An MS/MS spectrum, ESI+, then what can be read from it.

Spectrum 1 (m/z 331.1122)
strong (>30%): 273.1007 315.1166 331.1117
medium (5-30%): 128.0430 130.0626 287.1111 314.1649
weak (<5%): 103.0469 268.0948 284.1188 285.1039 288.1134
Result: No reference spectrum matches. Tentative formulas, best first: C17H16FN2O4+ (77% of fragment height). It comes off at 10.1 min.

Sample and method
Organisms in the study include: Salinispora, Pseudomonas stutzeri, Pseudomonas plecoglossicida, Bacillus velezensis
Mass spectrometer: micrOTOF-Q II
Preparation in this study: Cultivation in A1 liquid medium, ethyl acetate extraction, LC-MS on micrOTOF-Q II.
This injection: medium: A1 liquid medium; material: culture extract; extract: ethyl acetate
Dataset: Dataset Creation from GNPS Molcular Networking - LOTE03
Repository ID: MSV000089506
